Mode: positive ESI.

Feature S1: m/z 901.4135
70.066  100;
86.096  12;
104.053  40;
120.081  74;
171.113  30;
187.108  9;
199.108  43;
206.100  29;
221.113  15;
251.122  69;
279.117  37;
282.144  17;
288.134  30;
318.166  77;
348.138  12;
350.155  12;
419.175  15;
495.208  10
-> Ion formula probably C42H61N8O12S+. (p = 0.69). Eluted at 3.3 min.
Annotated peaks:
70.066 C4H8N+
86.096 C5H12N+
104.053 C4H10NS+
120.081 C8H10N+
171.113 C8H15N2O2+
187.108 C8H15N2O3+
221.113 C8H17N2O5+
318.166 C13H24N3O6+
Possible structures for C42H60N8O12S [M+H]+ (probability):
CSCCC(N)C(=O)NC(Cc1ccccc1)C(=O)NC(C)C(=O)NC(CO)C(=O)NC(Cc1ccccc1)C(=O)N1CCCC1C(=O)NC(C(=O)NC(C(=O)O)C(C)O)C(C)O (in silico) 0.12
other 0.88

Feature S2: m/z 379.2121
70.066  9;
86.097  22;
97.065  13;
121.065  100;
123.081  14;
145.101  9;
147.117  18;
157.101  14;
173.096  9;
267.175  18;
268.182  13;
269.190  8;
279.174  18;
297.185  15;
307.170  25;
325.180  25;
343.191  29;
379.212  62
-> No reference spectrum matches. Tentative formulas, best first: C22H27N4O2+ (100% of fragment height). Neutral losses: 2 H2O to 343.191, 3 H2O to 325.180. Fragments with one fitting formula: 157.101 C12H13+, 147.117 C11H15+, 145.101 C11H13+, 123.081 C8H11O+, 121.065 C8H9O+, 97.065 C6H9O+, 86.097 C5H12N+, 70.066 C4H8N+. Eluted at 3.3 min.

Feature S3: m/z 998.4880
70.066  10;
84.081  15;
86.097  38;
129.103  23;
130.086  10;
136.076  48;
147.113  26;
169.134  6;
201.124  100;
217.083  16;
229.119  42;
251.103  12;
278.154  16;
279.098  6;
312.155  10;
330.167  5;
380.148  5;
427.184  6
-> Ion formula probably C44H72N9O15S+. Class: Polypeptides. (p = 0.85). Eluted at 3.3 min.
Annotated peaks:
70.066 C4H8N+
84.081 C5H10N+
86.097 C5H12N+
130.086 C6H12NO2+
136.076 C8H10NO+
147.113 C6H15N2O2+
169.134 C9H17N2O+
201.124 C9H17N2O3+
251.103 C12H15N2O4+

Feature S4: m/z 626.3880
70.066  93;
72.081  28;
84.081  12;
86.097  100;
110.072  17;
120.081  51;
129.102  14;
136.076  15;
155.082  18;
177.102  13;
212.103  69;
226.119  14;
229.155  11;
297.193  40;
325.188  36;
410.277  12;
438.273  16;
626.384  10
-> [M+H]+ of C29H51N7O8; a weak lead is CCC(C)C(NC(=O)CNC(=O)C(CC(C)C)NC(=O)C1CCCN1)C(=O)NC(C(=O)NCC(=O)NCC(=O)O)C(C)CC or something close to it. Class: Polypeptides. (p = 0.51). Eluted at 3.3 min.
Annotated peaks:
70.066 C4H8N+
72.081 C4H10N+
84.081 C5H10N+
86.097 C5H12N+
110.072 C5H8N3+
120.081 C8H10N+
136.076 C8H10NO+
155.082 C7H11N2O2+
177.102 C10H13N2O+
212.103 C9H14N3O3+
226.119 C10H16N3O3+
229.155 C11H21N2O3+
626.384 C29H52N7O8+ (precursor)

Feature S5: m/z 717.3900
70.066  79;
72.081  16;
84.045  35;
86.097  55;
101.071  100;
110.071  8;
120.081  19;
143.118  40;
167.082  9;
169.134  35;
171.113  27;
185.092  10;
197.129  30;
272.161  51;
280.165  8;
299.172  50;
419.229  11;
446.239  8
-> Ion C34H53N8O9+, likely [M+H]+ of C34H52N8O9; structure open. (p = 0.74). Eluted at 3.3 min.
Annotated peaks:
70.066 C4H8N+
72.081 C4H10N+
84.045 C4H6NO+
86.097 C5H12N+
101.071 C4H9N2O+
110.071 C5H8N3+
120.081 C8H10N+
143.118 C7H15N2O+
167.082 C8H11N2O2+
169.134 C9H17N2O+
171.113 C8H15N2O2+
185.092 C8H13N2O3+
197.129 C10H17N2O2+
272.161 C12H22N3O4+

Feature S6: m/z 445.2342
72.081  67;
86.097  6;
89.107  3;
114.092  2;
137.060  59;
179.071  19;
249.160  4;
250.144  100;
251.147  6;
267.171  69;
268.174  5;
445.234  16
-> Tentatively JBIR-94, COc1cc(CCC(=O)NCCCCNC(=O)CCc2ccc(O)c(OC)c2)ccc1O (C24H32N2O6, [M+H]+). (p = 0.70). Eluted at 3.3 min.
Annotated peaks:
72.081 C4H10N+
86.097 C5H12N+
137.060 C8H9O2+
179.071 C10H11O3+
249.160 C14H21N2O2+
250.144 C14H20NO3+
267.171 C14H23N2O3+
445.234 C24H33N2O6+ (precursor)
Possible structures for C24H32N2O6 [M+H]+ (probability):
JBIR-94, COc1cc(CCC(=O)NCCCCNC(=O)CCc2ccc(O)c(OC)c2)ccc1O 0.70
other 0.30

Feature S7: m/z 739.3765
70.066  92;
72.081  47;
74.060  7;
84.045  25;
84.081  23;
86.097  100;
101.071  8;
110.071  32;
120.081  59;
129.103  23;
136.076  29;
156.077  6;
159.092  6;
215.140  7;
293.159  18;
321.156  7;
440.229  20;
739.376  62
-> Ion formula probably C34H52N8NaO9+. This ion alone may not settle the call. (p = 0.73). Eluted at 3.3 min.
Annotated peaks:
70.066 C4H8N+
72.081 C4H10N+
74.060 C3H8NO+
84.045 C4H6NO+
84.081 C5H10N+
86.097 C5H12N+
101.071 C4H9N2O+
110.071 C5H8N3+
120.081 C8H10N+
136.076 C8H10NO+
156.077 C6H10N3O2+
159.092 C10H11N2+
215.140 C10H19N2O3+
739.376 C34H52N8NaO9+ (precursor)

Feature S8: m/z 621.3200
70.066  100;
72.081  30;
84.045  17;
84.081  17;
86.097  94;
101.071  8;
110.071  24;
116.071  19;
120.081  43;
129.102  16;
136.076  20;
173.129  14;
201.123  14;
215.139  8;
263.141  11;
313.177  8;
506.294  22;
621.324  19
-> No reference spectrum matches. Formula: undetermined. Fragments with one fitting formula: 136.076 C8H10NO+, 120.081 C8H10N+, 116.071 C5H10NO2+, 110.071 C5H8N3+, 101.071 C4H9N2O+, 86.097 C5H12N+, 84.081 C5H10N+, 84.045 C4H6NO+, 72.081 C4H10N+, 70.066 C4H8N+. Eluted at 3.3 min.

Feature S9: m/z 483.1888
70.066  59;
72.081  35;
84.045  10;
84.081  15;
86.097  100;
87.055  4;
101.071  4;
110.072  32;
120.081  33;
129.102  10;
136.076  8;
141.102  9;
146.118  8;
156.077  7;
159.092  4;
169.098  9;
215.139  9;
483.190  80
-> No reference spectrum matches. Formula: undetermined. Fragments with one fitting formula: 169.098 C8H13N2O2+, 156.077 C6H10N3O2+, 146.118 C7H16NO2+, 120.081 C8H10N+, 110.072 C5H8N3+, 86.097 C5H12N+, 84.081 C5H10N+, 84.045 C4H6NO+, 72.081 C4H10N+, 70.066 C4H8N+. Eluted at 3.3 min.

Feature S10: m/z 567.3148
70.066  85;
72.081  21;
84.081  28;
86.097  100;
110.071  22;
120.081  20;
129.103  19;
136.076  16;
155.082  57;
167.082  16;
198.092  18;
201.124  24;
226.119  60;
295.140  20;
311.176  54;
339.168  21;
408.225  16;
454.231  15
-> Ion formula probably C29H44N4NaO6+. This ion alone may not settle the call. (p = 0.50). Eluted at 3.4 min.
Annotated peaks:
70.066 C4H8N+
72.081 C4H10N+
84.081 C5H10N+
86.097 C5H12N+
110.071 C5H8N3+
120.081 C8H10N+
136.076 C8H10NO+
155.082 C7H11N2O2+
167.082 C8H11N2O2+
198.092 C13H12NO+
201.124 C9H17N2O3+
226.119 C10H16N3O3+
295.140 C13H19N4O4+
311.176 C19H23N2O2+
339.168 C18H24N2NaO3+
408.225 C22H31N3NaO3+
454.231 C23H33N3NaO5+

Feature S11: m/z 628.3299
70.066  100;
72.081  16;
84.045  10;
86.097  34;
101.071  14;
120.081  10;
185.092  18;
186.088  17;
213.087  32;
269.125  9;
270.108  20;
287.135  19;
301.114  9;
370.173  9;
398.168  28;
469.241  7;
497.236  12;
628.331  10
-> Ion C27H46N7O10+, likely [M+H]+ of C27H45N7O10; structure open. This scan alone may not settle the call. (p = 0.80). Eluted at 3.4 min.
Annotated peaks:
70.066 C4H8N+
72.081 C4H10N+
84.045 C4H6NO+
86.097 C5H12N+
101.071 C4H9N2O+
120.081 C8H10N+
185.092 C8H13N2O3+
186.088 C7H12N3O3+
213.087 C9H13N2O4+
270.108 C11H16N3O5+
398.168 C16H24N5O7+
469.241 C20H33N6O7+
497.236 C21H33N6O8+
628.331 C27H46N7O10+ (precursor)

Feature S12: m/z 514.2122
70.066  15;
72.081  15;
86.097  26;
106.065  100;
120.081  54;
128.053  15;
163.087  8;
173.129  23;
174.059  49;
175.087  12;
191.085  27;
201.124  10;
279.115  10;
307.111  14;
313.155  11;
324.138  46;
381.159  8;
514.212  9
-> Ion C25H32N5O5S+, likely [M+H]+ of C25H31N5O5S; structure open. (p = 0.76). Eluted at 3.4 min.
Annotated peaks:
70.066 C4H8N+
72.081 C4H10N+
86.097 C5H12N+
106.065 C7H8N+
120.081 C8H10N+
128.053 C6H10NS+
163.087 C9H11N2O+
173.129 C8H17N2O2+
174.059 C7H12NO2S+
175.087 C10H11N2O+
191.085 C7H15N2O2S+
201.124 C9H17N2O3+
307.111 C15H19N2O3S+
381.159 C17H25N4O4S+
514.212 C25H32N5O5S+ (precursor)

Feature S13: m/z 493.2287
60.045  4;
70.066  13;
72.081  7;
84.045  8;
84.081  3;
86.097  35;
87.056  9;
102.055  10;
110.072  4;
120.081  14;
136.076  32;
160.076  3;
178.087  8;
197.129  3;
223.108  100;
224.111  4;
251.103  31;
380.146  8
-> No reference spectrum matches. Formula: undetermined. Fragments with one fitting formula: 136.076 C8H10NO+, 120.081 C8H10N+, 102.055 C4H8NO2+, 87.056 C3H7N2O+, 86.097 C5H12N+, 84.045 C4H6NO+, 72.081 C4H10N+, 70.066 C4H8N+. Eluted at 3.4 min.

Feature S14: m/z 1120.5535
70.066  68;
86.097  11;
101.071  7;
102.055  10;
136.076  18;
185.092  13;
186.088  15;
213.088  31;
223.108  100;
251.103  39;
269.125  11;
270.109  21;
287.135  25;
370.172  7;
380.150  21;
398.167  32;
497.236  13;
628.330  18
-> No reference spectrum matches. Formula: undetermined. Fragments with one fitting formula: 136.076 C8H10NO+, 102.055 C4H8NO2+, 101.071 C4H9N2O+, 86.097 C5H12N+, 70.066 C4H8N+. Eluted at 3.4 min.

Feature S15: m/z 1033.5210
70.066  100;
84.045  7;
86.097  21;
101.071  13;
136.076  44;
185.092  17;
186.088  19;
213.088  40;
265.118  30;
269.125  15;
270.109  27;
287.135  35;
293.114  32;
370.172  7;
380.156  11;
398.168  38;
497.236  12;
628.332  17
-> Ion C47H73N10O16+, likely [M+H]+ of C47H72N10O16; structure open. (p = 0.87). Eluted at 3.4 min.
Annotated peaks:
70.066 C4H8N+
84.045 C4H6NO+
86.097 C5H12N+
101.071 C4H9N2O+
136.076 C8H10NO+
185.092 C8H13N2O3+
186.088 C7H12N3O3+
213.088 C9H13N2O4+
265.118 C13H17N2O4+
269.125 C11H17N4O4+
293.114 C14H17N2O5+

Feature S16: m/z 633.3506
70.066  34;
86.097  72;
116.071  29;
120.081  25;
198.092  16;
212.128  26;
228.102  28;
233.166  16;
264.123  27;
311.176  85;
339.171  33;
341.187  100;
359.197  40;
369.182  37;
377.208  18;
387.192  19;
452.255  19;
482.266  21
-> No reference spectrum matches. Formula: undetermined. Fragments with one fitting formula: 120.081 C8H10N+, 116.071 C5H10NO2+, 86.097 C5H12N+, 70.066 C4H8N+. Eluted at 3.4 min.

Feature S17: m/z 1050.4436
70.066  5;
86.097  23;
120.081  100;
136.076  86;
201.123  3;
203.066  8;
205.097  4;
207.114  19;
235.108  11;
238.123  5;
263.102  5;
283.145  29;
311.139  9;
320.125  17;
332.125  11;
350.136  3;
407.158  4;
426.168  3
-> Ion formula probably C49H64N9O17+. (p = 0.59). Eluted at 3.4 min.
Annotated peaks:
70.066 C4H8N+
86.097 C5H12N+
120.081 C8H10N+
136.076 C8H10NO+
203.066 C7H11N2O5+
205.097 C11H13N2O2+
207.114 C11H15N2O2+
235.108 C12H15N2O3+
238.123 C16H16NO+
263.102 C13H15N2O4+
283.145 C17H19N2O2+
311.139 C18H19N2O3+

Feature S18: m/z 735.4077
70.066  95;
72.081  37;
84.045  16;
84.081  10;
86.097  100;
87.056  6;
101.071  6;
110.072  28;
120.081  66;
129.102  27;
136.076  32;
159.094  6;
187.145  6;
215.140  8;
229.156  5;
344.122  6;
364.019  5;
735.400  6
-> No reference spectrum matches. Formula: undetermined. Fragments with one fitting formula: 136.076 C8H10NO+, 120.081 C8H10N+, 110.072 C5H8N3+, 101.071 C4H9N2O+, 87.056 C3H7N2O+, 86.097 C5H12N+, 84.081 C5H10N+, 84.045 C4H6NO+, 72.081 C4H10N+, 70.066 C4H8N+. Eluted at 3.4 min.

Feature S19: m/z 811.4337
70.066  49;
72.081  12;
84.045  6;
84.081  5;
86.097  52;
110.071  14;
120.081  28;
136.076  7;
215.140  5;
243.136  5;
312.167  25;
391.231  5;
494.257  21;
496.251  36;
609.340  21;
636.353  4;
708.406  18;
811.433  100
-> Ion C38H60N8NaO10+, likely [M+Na]+ of C38H60N8O10; structure open. Class: Polypeptides. This ion alone may not settle the call. (p = 0.90). Eluted at 3.5 min.
Annotated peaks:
70.066 C4H8N+
72.081 C4H10N+
84.045 C4H6NO+
84.081 C5H10N+
86.097 C5H12N+
110.071 C5H8N3+
120.081 C8H10N+
136.076 C8H10NO+
312.167 C13H22N5O4+
811.433 C38H60N8NaO10+ (precursor)

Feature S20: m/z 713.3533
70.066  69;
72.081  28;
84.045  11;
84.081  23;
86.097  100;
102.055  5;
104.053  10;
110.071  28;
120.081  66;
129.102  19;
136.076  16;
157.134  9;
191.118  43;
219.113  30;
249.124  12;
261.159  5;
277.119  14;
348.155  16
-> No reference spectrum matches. Formula: undetermined. Fragments with one fitting formula: 157.134 C8H17N2O+, 136.076 C8H10NO+, 120.081 C8H10N+, 110.071 C5H8N3+, 102.055 C4H8NO2+, 86.097 C5H12N+, 84.081 C5H10N+, 84.045 C4H6NO+, 72.081 C4H10N+, 70.066 C4H8N+. Eluted at 3.5 min.

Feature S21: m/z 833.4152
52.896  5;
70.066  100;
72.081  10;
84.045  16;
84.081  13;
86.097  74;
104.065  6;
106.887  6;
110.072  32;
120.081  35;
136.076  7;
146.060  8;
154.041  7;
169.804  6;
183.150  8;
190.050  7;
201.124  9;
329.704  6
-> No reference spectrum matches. Formula: undetermined. Fragments with one fitting formula: 136.076 C8H10NO+, 120.081 C8H10N+, 110.072 C5H8N3+, 86.097 C5H12N+, 84.081 C5H10N+, 84.045 C4H6NO+, 72.081 C4H10N+, 70.066 C4H8N+. Eluted at 3.5 min.

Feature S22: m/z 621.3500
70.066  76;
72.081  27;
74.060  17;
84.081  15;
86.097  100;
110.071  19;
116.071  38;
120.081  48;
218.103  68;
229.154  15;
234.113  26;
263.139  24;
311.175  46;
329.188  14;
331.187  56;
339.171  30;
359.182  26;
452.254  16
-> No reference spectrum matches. Tentative formulas, best first: C31H49N4O9+ (100% of fragment height). Fragments with one fitting formula: 120.081 C8H10N+, 116.071 C5H10NO2+, 110.071 C5H8N3+, 86.097 C5H12N+, 84.081 C5H10N+, 74.060 C3H8NO+, 72.081 C4H10N+, 70.066 C4H8N+. Eluted at 3.5 min.

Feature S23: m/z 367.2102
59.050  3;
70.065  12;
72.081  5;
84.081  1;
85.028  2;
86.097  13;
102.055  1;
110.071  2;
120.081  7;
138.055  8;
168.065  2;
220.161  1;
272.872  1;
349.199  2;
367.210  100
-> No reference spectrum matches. Tentative formulas, best first: C16H27N6O4+ (91% of fragment height). Neutral losses: H2O to 349.199. Fragments with one fitting formula: 138.055 C7H8NO2+, 120.081 C8H10N+, 110.071 C5H8N3+, 102.055 C4H8NO2+, 86.097 C5H12N+, 85.028 C4H5O2+, 84.081 C5H10N+, 72.081 C4H10N+, 70.065 C4H8N+, 59.050 C3H7O+. Eluted at 3.5 min.

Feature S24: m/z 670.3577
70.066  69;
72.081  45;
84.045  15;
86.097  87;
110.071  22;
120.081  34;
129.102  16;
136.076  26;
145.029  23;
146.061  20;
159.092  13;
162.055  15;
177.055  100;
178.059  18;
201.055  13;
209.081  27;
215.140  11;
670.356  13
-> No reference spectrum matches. Formula: undetermined. Fragments with one fitting formula: 159.092 C10H11N2+, 136.076 C8H10NO+, 120.081 C8H10N+, 110.071 C5H8N3+, 86.097 C5H12N+, 84.045 C4H6NO+, 72.081 C4H10N+, 70.066 C4H8N+. Eluted at 3.5 min.

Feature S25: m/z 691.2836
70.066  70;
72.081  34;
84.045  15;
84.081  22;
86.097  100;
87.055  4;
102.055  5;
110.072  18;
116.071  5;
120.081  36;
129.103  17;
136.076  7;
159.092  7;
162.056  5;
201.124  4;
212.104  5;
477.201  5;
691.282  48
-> Ion formula probably C35H44N2NaO11+. This ion alone may not settle the call. (p = 0.66). Eluted at 3.5 min.
Annotated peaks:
70.066 C4H8N+
72.081 C4H10N+
84.045 C4H6NO+
84.081 C5H10N+
86.097 C5H12N+
87.055 C3H7N2O+
102.055 C4H8NO2+
116.071 C5H10NO2+
120.081 C8H10N+
136.076 C8H10NO+
159.092 C10H11N2+
162.056 C9H8NO2+
201.124 C9H17N2O3+
691.282 C35H44N2NaO11+ (precursor)

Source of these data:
Organism: Mus musculus
MS platform: Q Exactive
Preparation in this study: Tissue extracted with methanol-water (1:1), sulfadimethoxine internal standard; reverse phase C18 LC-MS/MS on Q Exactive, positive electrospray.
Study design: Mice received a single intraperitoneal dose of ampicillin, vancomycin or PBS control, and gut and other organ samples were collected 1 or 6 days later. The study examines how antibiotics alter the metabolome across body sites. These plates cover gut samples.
Extract: methanol-water (1:1)
Method: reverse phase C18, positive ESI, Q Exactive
Material: caecum
Study: ABX 3D Mouse Plates 1-16
Repository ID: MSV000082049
